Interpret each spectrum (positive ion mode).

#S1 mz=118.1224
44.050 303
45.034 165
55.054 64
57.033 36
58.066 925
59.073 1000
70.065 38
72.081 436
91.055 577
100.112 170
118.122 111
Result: Likely N,N-Diethylethanolamine, CCN(CC)CCO (C6H15NO, [M+H]+). Likely class: Organonitrogen compounds. Confidence 0.78. Observed at 22.3 min.
Peak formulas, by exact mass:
  m/z 44.050 C2H6N+ (C4H10O lost)
  m/z 45.034 C2H5O+ (C4H11N lost)
  m/z 55.054 C4H7+ (C2H9NO lost)
  m/z 58.066 C3H8N+ (C3H8O lost)
  m/z 72.081 C4H10N+ (C2H6O lost)
  m/z 100.112 C6H14N+ (H2O lost)
  m/z 118.122 precursor
Possible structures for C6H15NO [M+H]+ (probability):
  N,N-Diethylethanolamine, CCN(CC)CCO 78%
  none of these 22%

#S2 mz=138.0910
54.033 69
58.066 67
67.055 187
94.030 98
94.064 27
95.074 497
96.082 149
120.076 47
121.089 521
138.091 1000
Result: Likely formula C8H11NO ([M+H]+, ion C8H12NO+). Confidence 0.71. Observed at 22.3 min.
Peak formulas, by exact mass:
  m/z 54.033 C3H4N+ (C5H8O lost)
  m/z 58.066 C3H8N+ (C5H4O lost)
  m/z 67.055 C5H7+ (C3H5NO lost)
  m/z 121.089 C8H11N+•
  m/z 138.091 precursor
Possible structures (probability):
  2,4,6-Trimethylpyridine 1-oxide, Cc1cc(C)[n+]([O-])c(C)c1 as [M+H]+ 25%
  1-hydroxy-2,4,5-trimethylpyridin-1-ium, Cc1cc(C)[n+](O)cc1C as [M]+ 13%
  1-hydroxy-2,3,6-trimethylpyridin-1-ium, Cc1ccc(C)[n+](O)c1C as [M]+ 9%
  1-hydroxy-2,3,4-trimethylpyridin-1-ium, Cc1cc[n+](O)c(C)c1C as [M]+ 7%
  2,3,5-trimethyl-1-oxidopyridin-1-ium, Cc1cc(C)c(C)[n+]([O-])c1 as [M+H]+ 4%
  none of these 42%

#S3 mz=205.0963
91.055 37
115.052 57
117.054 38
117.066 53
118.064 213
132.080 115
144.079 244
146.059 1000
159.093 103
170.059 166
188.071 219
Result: Likely formula C11H12N2O2 ([M+H]+, ion C11H13N2O2+). Confidence 0.96. Observed at 22.6 min.
Peak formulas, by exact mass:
  m/z 117.066 C4H9N2O2+ (C7H4 lost)
  m/z 118.064 C8H8N+ (C3H5NO2 lost)
  m/z 132.080 C9H10N+ (C2H3NO2 lost)
  m/z 146.059 C9H8NO+ (C2H5NO lost)
  m/z 170.059 C11H8NO+ (H2O + NH3 lost)
  m/z 188.071 C11H10NO2+ (NH3 lost)
Possible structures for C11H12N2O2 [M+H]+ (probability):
  Tryptophan, NC(Cc1c[nH]c2ccccc12)C(=O)O 30%
  none of these 70%

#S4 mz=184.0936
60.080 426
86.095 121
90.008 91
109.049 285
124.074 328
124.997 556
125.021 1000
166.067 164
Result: Ion formula probably C7H15NNaO3+. The call may need more than this one scan. Confidence 0.63. Observed at 22.7 min.
Peak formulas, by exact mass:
  m/z 60.080 C3H10N+ (C4H5NaO3 lost)
  m/z 86.095 C5H12N+ (C2H3NaO3 lost)
  m/z 124.074 C5H11NNaO+ (C2H4O2 lost)
  m/z 125.021 C4H6NaO3+ (C3H9N lost)
Possible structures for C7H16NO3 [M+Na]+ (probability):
  Carnitine, C[N+](C)(C)CC(O)CC(=O)O 25%
  none of these 75%

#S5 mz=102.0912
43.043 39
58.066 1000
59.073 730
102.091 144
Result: Likely Glycine betaine aldehyde, C[N+](C)(C)CC=O or a close isomer (C5H12NO, [M]+). Confidence 0.73. Observed at 22.7 min.
Peak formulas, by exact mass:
  m/z 58.066 C3H8N+ (C2H4O lost)
  m/z 102.091 precursor
Possible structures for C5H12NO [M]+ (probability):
  Glycine betaine aldehyde, C[N+](C)(C)CC=O 42%
  none of these 58%

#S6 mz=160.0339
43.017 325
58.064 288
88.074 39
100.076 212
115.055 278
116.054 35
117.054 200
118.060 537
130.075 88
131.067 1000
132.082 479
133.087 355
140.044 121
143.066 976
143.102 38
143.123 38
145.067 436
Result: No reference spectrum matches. No formula scored well. Small ions: 115.055 C9H7+. Observed at 22.8 min.

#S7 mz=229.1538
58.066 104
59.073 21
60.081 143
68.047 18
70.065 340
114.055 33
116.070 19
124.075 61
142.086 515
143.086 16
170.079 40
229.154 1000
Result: [M]+ of C11H21N2O3; a weak lead is Tmap, CC(C(=O)N1CCCC1C(=O)[O-])[N+](C)(C)C or something close to it. Confidence 0.51. Observed at 22.9 min.
Peak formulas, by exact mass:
  m/z 58.066 C3H8N+ (C8H13NO3 lost)
  m/z 60.081 C3H10N+ (C8H11NO3 lost)
  m/z 70.065 C4H8N+ (C7H13NO3 lost)
  m/z 114.055 C5H8NO2+ (C6H13NO lost)
  m/z 124.075 C7H10NO+ (C4H11NO2 lost)
  m/z 142.086 C7H12NO2+ (C4H9NO lost)
  m/z 229.154 precursor
Possible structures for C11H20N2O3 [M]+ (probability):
  Tmap, CC(C(=O)N1CCCC1C(=O)[O-])[N+](C)(C)C 41%
  none of these 59%

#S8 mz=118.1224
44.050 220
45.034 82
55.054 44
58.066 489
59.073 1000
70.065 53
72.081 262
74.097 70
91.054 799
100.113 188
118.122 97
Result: Likely N,N-Diethylethanolamine, CCN(CC)CCO (C6H15NO, [M+H]+). Confidence 0.77. Observed at 22.9 min.
Peak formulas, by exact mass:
  m/z 44.050 C2H6N+ (C4H10O lost)
  m/z 45.034 C2H5O+ (C4H11N lost)
  m/z 55.054 C4H7+ (C2H9NO lost)
  m/z 58.066 C3H8N+ (C3H8O lost)
  m/z 70.065 C4H8N+ (C2H8O lost)
  m/z 72.081 C4H10N+ (C2H6O lost)
  m/z 74.097 C4H12N+ (C2H4O lost)
  m/z 100.113 C6H14N+ (H2O lost)
  m/z 118.122 precursor
Possible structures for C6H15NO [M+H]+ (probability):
  N,N-Diethylethanolamine, CCN(CC)CCO 77%
  none of these 23%

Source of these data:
Source: Homo sapiens
Instrument: 6545 Q-TOF LC/MS
Study: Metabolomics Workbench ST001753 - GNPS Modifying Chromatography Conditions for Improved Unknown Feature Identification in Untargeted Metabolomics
Tags: GNPS
Repository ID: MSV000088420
